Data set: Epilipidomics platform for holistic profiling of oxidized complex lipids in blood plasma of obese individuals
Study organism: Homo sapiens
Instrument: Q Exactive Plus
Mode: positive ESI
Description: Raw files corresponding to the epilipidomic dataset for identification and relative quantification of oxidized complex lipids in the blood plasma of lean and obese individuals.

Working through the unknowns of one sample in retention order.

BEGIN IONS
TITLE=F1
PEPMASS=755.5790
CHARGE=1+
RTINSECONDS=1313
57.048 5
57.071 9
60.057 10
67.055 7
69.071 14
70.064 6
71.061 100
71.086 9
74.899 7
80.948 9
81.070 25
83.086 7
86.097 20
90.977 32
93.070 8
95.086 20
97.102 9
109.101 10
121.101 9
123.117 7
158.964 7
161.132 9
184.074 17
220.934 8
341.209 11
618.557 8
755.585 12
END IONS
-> Low-mass fragments fit 109.101 C8H13+, 95.086 C7H11+, 93.070 C7H9+, 86.097 C5H12N+, 83.086 C6H11+, 81.070 C6H9+, 71.086 C5H11+, 71.061 C3H7N2+. Formula: undetermined. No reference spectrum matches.

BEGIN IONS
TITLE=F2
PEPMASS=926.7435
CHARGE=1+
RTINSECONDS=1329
67.055 86 C5H7+
69.071 41 C5H9+
71.086 18 C5H11+
79.055 49 C6H7+
81.071 100 C6H9+
82.074 13
83.086 29 C6H11+
86.097 12
90.977 79
91.054 43 C7H7+
93.071 57 C7H9+
95.049 8 C6H7O+
95.086 85 C7H11+
97.065 8 C6H9O+
97.101 14 C7H13+
99.081 9 C6H11O+
105.070 29 C8H9+
107.086 34 C8H11+
109.101 34 C8H13+
117.070 11 C9H9+
119.086 35 C9H11+
121.101 30
123.117 11
129.070 9 C10H9+
131.086 18 C10H11+
133.101 24
135.117 19
143.085 9 C11H11+
145.101 12 C11H13+
149.133 12
158.964 23
159.117 11 C12H15+
161.133 10 C12H17+
184.074 9
226.953 11
288.921 11
END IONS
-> Ion formula probably C57H100NO8+.

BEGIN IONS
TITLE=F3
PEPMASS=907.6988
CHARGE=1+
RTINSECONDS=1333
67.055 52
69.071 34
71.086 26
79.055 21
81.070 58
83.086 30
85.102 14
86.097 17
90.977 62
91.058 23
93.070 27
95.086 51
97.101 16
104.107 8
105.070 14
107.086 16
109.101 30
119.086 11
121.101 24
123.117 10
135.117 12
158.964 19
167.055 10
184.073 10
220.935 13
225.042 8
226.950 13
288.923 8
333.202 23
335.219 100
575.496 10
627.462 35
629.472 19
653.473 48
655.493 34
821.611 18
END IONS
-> Low-mass fragments fit 119.086 C9H11+, 109.101 C8H13+, 107.086 C8H11+, 105.070 C8H9+, 104.107 C5H14NO+, 97.101 C7H13+, 95.086 C7H11+, 93.070 C7H9+, 86.097 C5H12N+, 85.102 C6H13+, 83.086 C6H11+, 81.070 C6H9+, 79.055 C6H7+, 71.086 C5H11+, 69.071 C5H9+. Formula: undetermined. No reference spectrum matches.

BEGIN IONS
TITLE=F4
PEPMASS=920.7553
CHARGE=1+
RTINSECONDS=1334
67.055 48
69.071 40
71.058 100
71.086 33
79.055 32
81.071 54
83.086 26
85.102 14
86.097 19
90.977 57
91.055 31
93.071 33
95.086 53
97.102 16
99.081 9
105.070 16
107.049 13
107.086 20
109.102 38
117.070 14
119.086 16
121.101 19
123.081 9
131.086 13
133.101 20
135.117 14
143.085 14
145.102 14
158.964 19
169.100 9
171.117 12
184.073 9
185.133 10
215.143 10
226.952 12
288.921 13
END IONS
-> Low-mass fragments fit 145.102 C11H13+, 123.081 C8H11O+, 119.086 C9H11+, 117.070 C9H9+, 109.102 C8H13+, 107.086 C8H11+, 107.049 C7H7O+, 105.070 C8H9+, 99.081 C6H11O+, 97.102 C7H13+, 95.086 C7H11+, 93.071 C7H9+, 91.055 C7H7+, 86.097 C5H12N+, 85.102 C6H13+, 83.086 C6H11+, 81.071 C6H9+, 79.055 C6H7+, 69.071 C5H9+. Formula: undetermined. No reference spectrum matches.

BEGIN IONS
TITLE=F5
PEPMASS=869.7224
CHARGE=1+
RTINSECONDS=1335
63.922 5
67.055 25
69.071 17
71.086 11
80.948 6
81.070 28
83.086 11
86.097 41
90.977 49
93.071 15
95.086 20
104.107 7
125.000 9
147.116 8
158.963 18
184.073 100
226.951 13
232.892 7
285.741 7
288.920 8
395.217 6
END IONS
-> Low-mass fragments fit 104.107 C5H14NO+, 95.086 C7H11+, 93.071 C7H9+, 86.097 C5H12N+, 83.086 C6H11+, 81.070 C6H9+, 71.086 C5H11+, 69.071 C5H9+, 67.055 C5H7+. Formula: undetermined. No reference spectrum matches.

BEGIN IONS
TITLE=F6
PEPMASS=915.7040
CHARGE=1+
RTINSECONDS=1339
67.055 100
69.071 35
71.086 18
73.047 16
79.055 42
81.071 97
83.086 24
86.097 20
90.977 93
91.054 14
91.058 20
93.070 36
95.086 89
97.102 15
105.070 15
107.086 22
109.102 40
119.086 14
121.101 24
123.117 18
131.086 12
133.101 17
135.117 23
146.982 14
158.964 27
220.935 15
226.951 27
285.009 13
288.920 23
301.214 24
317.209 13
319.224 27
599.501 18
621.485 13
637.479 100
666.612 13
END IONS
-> Low-mass fragments fit 131.086 C10H11+, 119.086 C9H11+, 109.102 C8H13+, 107.086 C8H11+, 105.070 C8H9+, 97.102 C7H13+, 95.086 C7H11+, 93.070 C7H9+, 86.097 C5H12N+, 83.086 C6H11+, 81.071 C6H9+, 79.055 C6H7+, 71.086 C5H11+, 69.071 C5H9+, 67.055 C5H7+. Formula: undetermined. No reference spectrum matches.

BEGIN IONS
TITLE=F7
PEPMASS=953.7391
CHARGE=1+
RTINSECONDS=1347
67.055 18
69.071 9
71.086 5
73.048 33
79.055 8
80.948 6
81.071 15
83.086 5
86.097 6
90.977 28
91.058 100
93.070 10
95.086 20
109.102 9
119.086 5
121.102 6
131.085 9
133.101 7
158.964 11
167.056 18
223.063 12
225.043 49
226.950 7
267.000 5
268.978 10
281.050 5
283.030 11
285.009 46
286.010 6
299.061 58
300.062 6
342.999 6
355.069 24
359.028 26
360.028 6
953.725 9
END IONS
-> Low-mass fragments fit 119.086 C9H11+, 109.102 C8H13+, 95.086 C7H11+, 93.070 C7H9+, 86.097 C5H12N+, 83.086 C6H11+, 81.071 C6H9+, 79.055 C6H7+, 69.071 C5H9+, 67.055 C5H7+. Formula: undetermined. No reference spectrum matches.

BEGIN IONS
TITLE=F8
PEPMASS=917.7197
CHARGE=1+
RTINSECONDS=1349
67.055 60 C5H7+
69.071 16 C5H9+
79.055 22 C6H7+
81.071 73 C6H9+
83.086 12 C6H11+
90.977 13
91.054 13 C7H7+
93.070 33 C7H9+
95.086 60 C7H11+
97.102 8 C7H13+
101.970 5
105.070 14 C8H9+
107.086 20 C8H11+
109.102 21 C8H13+
119.086 7 C9H11+
121.101 13
123.117 10
131.086 7 C10H11+
133.101 10
135.117 11
137.133 4 C10H17+
147.117 7
149.132 7
161.133 6 C12H17+
263.237 5 C18H31O+
301.213 12
317.209 6
318.213 4
319.224 32
597.489 5
599.503 13 C37H68NaO4+
621.483 16
635.462 7
637.479 90
639.496 6
917.719 100 C57H98NaO7+ precursor
END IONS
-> Ion formula probably C57H98NaO7+.

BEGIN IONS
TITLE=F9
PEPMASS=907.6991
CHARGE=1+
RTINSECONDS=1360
67.055 81 C5H7+
69.071 58 C5H9+
71.086 43 C5H11+
79.055 28 C6H7+
81.071 100 C6H9+
83.086 47 C6H11+
85.102 16 C6H13+
90.977 58
91.054 15 C7H7+
91.059 11
93.070 42 C7H9+
95.050 11 C6H7O+
95.086 87 C7H11+
97.102 27 C7H13+
105.070 13 C8H9+
107.086 31 C8H11+
109.102 45 C8H13+
117.070 11 C9H9+
119.086 14 C9H11+
121.101 30
123.117 14
135.117 20
158.964 15
226.950 12
333.203 100
335.218 15
575.497 14
577.511 11
597.483 13
627.459 42
653.474 48
795.611 14
821.621 13
823.630 12
863.673 10
891.702 12
END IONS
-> Ion formula probably C55H96NaO8+.

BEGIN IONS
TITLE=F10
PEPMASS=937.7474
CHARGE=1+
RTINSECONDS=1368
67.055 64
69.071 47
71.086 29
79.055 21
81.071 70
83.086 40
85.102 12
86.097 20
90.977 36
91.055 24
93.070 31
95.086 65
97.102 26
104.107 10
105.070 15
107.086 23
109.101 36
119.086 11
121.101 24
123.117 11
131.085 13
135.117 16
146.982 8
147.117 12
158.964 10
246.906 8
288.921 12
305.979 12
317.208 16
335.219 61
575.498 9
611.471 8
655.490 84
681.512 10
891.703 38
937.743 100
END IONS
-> Low-mass fragments fit 119.086 C9H11+, 109.101 C8H13+, 107.086 C8H11+, 105.070 C8H9+, 104.107 C5H14NO+, 97.102 C7H13+, 95.086 C7H11+, 93.070 C7H9+, 91.055 C7H7+, 86.097 C5H12N+, 85.102 C6H13+, 83.086 C6H11+, 81.071 C6H9+, 79.055 C6H7+, 69.071 C5H9+. Formula: undetermined. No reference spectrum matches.

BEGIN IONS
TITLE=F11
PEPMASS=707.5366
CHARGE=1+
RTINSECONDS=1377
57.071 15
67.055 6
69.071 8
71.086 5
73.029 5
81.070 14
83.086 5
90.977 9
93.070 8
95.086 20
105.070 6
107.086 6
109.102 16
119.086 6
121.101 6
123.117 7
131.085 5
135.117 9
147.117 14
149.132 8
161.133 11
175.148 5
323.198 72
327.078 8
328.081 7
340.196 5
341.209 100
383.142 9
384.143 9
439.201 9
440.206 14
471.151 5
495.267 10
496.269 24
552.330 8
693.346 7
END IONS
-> Low-mass fragments fit 161.133 C12H17+, 119.086 C9H11+, 109.102 C8H13+, 107.086 C8H11+, 105.070 C8H9+, 95.086 C7H11+, 93.070 C7H9+, 83.086 C6H11+, 81.070 C6H9+, 71.086 C5H11+, 69.071 C5H9+, 67.055 C5H7+. Formula: undetermined. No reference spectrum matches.

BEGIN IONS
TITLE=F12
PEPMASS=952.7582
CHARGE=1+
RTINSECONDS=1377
67.055 91 C5H7+
69.071 40 C5H9+
71.086 30 C5H11+
79.055 48 C6H7+
81.071 100 C6H9+
82.074 12
83.086 46 C6H11+
85.102 22 C6H13+
90.977 39
91.054 37 C7H7+
93.070 51 C7H9+
95.086 92 C7H11+
97.065 10 C6H9O+
97.101 27 C7H13+
105.070 24 C8H9+
107.086 26 C8H11+
109.102 34 C8H13+
117.070 24 C9H9+
119.086 37 C9H11+
121.101 29
123.117 12
129.070 24 C10H9+
131.086 27 C10H11+
133.101 16
135.117 14
141.070 14 C11H9+
143.085 14 C11H11+
145.101 11 C11H13+
155.086 11 C12H11+
157.101 11
158.964 10
167.085 9
169.101 12 C13H13+
183.117 10 C14H15+
299.061 13
823.642 11
END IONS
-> Ion formula probably C57H103NNaO8+. Another ion of the same compound would help confirm this.

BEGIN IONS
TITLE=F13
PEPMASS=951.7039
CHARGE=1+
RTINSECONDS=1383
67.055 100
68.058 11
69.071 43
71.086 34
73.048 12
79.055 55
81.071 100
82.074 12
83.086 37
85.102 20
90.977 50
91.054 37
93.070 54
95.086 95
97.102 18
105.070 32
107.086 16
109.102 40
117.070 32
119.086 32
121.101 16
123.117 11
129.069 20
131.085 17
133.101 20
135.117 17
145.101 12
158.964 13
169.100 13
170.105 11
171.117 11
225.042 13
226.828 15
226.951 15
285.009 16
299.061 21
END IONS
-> Low-mass fragments fit 170.105 C6H12N5O+, 119.086 C9H11+, 117.070 C9H9+, 109.102 C8H13+, 107.086 C8H11+, 105.070 C8H9+, 97.102 C7H13+, 95.086 C7H11+, 93.070 C7H9+, 85.102 C6H13+, 83.086 C6H11+, 81.071 C6H9+, 79.055 C6H7+, 71.086 C5H11+, 69.071 C5H9+, 67.055 C5H7+. Formula: undetermined. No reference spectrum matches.

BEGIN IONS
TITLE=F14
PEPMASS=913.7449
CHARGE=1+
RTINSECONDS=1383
67.055 94 C5H7+
68.058 11
69.071 55 C5H9+
71.086 21 C5H11+
79.055 42 C6H7+
81.071 100 C6H9+
82.074 14
83.086 35 C6H11+
85.102 12 C6H13+
90.977 40
91.055 31 C7H7+
93.070 56 C7H9+
95.050 15 C6H7O+
95.086 77 C7H11+
96.089 11
97.065 10 C6H9O+
97.102 26 C7H13+
105.070 34 C8H9+
107.086 27 C8H11+
109.102 36 C8H13+
117.070 16 C9H9+
119.086 27 C9H11+
121.101 34
123.117 13
129.070 13 C10H9+
131.085 22 C10H11+
133.101 18
135.117 19
145.101 17 C11H13+
147.117 14
149.132 11
159.116 9
161.132 11 C12H17+
226.951 11
259.205 10
293.212 9 C18H29O3+
END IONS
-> Ion formula probably C57H101O8+.

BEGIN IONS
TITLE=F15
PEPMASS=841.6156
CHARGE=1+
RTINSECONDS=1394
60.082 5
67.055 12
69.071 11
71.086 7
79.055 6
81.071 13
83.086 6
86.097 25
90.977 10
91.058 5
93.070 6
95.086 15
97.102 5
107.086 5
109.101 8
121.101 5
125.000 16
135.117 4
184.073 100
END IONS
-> Low-mass fragments fit 109.101 C8H13+, 97.102 C7H13+, 95.086 C7H11+, 93.070 C7H9+, 86.097 C5H12N+, 83.086 C6H11+, 81.071 C6H9+, 79.055 C6H7+, 69.071 C5H9+, 67.055 C5H7+. Formula: undetermined. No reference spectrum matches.

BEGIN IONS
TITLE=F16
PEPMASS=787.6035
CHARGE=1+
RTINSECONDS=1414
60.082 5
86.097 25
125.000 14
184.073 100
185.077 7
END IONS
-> Ion formula C44H85NO8P+; adduct and structure open. Class: Glycerophospholipids. The selected precursor is its M+1 isotope peak.
